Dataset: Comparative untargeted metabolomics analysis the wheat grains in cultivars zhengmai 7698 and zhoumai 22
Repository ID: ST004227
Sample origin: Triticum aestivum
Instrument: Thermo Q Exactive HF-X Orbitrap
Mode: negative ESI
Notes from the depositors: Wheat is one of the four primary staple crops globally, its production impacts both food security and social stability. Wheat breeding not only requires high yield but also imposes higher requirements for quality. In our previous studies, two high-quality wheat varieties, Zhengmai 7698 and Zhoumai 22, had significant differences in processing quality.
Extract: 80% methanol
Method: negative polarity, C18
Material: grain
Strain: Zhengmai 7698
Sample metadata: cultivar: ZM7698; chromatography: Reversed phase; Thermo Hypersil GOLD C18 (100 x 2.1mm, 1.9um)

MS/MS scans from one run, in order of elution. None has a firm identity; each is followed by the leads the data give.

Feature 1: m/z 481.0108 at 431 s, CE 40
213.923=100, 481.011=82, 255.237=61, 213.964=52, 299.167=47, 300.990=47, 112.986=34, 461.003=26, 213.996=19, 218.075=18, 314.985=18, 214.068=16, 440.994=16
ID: Tentative composition C15H12F7N2O4S2-. Another ion of the same compound would help confirm this. Confidence 0.63. The spectrum may be mixed.
Peak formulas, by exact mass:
  481.011 C15H12F7N2O4S2- precursor
  461.003 C15H11F6N2O4S2-
  218.075 C10H12F2O3-•
  213.964 C4H5FNO4S2-

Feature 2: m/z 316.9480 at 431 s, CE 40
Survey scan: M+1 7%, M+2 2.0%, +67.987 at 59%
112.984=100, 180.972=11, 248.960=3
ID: Probably not a sample metabolite as such: salt cluster ion, C5HO6F6Na2-. Confidence 0.95.

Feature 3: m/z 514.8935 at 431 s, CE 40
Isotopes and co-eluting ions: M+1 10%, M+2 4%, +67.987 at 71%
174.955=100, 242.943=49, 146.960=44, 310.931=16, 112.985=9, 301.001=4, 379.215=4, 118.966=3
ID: Likely inorganic or metal-containing ion. A better scan would help confirm this. Confidence 0.78.

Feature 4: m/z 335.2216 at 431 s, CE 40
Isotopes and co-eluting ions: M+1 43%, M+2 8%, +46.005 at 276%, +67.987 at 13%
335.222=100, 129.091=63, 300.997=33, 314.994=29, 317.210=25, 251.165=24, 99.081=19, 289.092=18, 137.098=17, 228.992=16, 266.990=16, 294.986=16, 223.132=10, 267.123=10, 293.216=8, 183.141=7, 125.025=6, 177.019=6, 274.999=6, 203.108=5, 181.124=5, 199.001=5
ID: No confident match or formula.

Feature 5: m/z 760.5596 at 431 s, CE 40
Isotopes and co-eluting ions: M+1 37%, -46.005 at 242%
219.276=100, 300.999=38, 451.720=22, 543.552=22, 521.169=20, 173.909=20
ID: Tentative composition C41H78NO11-. Another ion of the same compound would help confirm this. Much of the strong signal is not assigned to this ion.

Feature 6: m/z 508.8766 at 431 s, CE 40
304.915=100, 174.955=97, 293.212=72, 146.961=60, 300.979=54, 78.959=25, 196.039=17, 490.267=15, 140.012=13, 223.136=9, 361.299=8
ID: Likely inorganic or metal-containing ion. Confidence 0.80. The spectrum may be mixed.

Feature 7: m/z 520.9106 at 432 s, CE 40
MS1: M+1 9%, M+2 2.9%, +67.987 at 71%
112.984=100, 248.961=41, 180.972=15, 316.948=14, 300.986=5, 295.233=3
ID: Likely inorganic or metal-containing ion. Confidence 0.80.

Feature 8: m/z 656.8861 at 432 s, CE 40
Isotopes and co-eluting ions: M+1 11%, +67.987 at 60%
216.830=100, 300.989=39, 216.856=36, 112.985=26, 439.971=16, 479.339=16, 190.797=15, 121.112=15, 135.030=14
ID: Likely inorganic or metal-containing ion. Confidence 0.65.
